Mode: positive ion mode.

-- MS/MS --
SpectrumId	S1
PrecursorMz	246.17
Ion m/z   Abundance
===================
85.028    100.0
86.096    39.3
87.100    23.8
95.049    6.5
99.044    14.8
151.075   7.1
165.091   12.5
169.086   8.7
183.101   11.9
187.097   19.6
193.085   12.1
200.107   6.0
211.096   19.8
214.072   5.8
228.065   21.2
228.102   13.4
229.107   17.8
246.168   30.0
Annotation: Small ions: 99.044 C5H7O2+, 86.096 C5H12N+, 85.028 C4H5O2+. Possible markers: 86.096 (leucine or isoleucine immonium). Eluted at 3.3 min.

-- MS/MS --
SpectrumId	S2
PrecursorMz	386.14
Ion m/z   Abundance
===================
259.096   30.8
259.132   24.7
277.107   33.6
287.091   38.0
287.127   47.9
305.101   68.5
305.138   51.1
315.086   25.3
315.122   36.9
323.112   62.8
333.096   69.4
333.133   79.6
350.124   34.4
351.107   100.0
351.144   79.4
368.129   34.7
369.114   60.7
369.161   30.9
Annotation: No annotation. Eluted at 3.3 min.

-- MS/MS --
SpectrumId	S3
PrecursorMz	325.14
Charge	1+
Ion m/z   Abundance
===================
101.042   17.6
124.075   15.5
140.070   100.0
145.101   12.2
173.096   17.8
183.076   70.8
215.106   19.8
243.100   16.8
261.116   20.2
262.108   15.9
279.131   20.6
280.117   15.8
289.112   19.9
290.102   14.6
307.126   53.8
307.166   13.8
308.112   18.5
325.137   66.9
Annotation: Small ions: 140.070 C7H10NO2+, 124.075 C7H10NO+. Eluted at 3.3 min.

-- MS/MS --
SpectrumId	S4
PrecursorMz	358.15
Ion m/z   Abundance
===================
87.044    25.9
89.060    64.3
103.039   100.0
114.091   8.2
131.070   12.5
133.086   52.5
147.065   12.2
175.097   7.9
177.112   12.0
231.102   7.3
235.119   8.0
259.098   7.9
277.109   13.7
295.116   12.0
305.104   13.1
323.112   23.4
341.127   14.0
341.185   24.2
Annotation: Small ions: 147.065 C6H11O4+, 131.070 C6H11O3+, 114.091 C6H12NO+, 103.039 C4H7O3+, 89.060 C4H9O2+, 87.044 C4H7O2+. Possible markers: 89.060 (polyethylene glycol unit). Eluted at 3.3 min.

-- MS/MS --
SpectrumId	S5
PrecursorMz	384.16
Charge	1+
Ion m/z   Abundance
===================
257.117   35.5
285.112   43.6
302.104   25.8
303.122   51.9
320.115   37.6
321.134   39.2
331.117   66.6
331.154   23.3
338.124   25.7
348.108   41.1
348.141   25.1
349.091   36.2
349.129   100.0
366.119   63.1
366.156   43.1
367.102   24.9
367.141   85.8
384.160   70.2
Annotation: Reads as metal adduct ion. Eluted at 3.3 min.

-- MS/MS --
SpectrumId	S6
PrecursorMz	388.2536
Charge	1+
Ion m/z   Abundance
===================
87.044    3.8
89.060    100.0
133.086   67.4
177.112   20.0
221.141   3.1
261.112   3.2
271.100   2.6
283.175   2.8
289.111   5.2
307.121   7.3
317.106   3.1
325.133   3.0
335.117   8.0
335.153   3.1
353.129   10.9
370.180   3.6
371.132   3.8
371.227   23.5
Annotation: Small ions: 89.060 C4H9O2+. Possible markers: 89.060 (polyethylene glycol unit). Eluted at 3.4 min.

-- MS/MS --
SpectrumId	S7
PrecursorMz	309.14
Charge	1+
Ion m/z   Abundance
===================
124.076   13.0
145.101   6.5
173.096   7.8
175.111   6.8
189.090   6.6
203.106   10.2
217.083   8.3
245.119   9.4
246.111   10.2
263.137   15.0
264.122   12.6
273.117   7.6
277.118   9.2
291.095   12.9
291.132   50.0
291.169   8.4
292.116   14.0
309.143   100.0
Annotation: Probably not a sample metabolite as such: calcium adduct ion, CaC10H27N3O3S+. Eluted at 3.4 min.

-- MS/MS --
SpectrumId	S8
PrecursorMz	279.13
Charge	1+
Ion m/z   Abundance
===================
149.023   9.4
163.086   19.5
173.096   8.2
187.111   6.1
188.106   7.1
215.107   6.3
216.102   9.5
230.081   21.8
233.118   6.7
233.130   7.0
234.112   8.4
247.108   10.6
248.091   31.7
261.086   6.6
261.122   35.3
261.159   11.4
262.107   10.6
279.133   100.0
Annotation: Not annotated. Eluted at 3.4 min.

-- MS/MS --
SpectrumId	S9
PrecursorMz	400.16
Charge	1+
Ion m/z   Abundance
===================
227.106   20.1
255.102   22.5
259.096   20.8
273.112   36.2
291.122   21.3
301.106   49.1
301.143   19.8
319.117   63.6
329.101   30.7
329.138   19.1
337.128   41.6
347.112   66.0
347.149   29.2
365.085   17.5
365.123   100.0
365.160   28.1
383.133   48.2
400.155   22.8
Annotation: No annotation. Eluted at 3.4 min.

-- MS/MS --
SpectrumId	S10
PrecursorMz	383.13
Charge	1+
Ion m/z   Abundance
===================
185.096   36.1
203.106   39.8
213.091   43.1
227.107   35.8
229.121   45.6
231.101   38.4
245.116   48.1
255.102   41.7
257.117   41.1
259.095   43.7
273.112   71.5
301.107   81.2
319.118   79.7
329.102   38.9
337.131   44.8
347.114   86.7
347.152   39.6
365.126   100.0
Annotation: Probably not a sample metabolite as such: calcium adduct ion, CaC18H28O4Cl+. Eluted at 3.4 min.

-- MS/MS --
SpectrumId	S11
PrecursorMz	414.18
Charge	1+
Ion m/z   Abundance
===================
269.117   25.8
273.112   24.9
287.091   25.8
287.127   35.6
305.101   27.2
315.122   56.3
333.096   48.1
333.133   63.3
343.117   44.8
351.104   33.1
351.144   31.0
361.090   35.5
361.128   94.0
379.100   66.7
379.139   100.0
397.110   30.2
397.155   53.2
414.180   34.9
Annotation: Reads as metal adduct ion. Eluted at 3.4 min.

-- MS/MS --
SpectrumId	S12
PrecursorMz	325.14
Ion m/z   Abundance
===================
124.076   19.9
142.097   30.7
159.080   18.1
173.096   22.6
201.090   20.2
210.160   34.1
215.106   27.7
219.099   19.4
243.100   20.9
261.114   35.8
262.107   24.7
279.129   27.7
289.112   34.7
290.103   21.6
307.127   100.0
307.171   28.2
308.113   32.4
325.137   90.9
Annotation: Small ions: 142.097 C6H12N3O+, 124.076 C7H10NO+. Eluted at 3.4 min.

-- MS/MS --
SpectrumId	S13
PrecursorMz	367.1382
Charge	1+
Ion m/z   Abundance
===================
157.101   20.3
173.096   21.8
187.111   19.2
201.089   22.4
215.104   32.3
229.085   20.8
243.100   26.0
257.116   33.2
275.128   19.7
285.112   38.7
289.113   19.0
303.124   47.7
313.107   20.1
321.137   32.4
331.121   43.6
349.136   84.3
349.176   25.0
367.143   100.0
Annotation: Small ions: 157.101 C12H13+. Eluted at 3.4 min.

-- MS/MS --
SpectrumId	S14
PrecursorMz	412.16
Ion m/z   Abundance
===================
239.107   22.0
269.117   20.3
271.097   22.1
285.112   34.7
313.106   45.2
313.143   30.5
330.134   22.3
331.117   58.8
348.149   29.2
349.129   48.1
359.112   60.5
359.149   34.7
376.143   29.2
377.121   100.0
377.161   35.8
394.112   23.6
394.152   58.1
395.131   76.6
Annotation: Unassigned. Eluted at 3.5 min.

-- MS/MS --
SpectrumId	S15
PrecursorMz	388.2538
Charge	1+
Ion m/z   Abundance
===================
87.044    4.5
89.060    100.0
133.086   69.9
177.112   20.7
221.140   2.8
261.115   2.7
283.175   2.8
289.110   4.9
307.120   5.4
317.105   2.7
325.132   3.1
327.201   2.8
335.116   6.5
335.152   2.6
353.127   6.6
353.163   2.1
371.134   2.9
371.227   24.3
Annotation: Small ions: 89.060 C4H9O2+. Possible markers: 89.060 (polyethylene glycol unit). Eluted at 3.5 min.
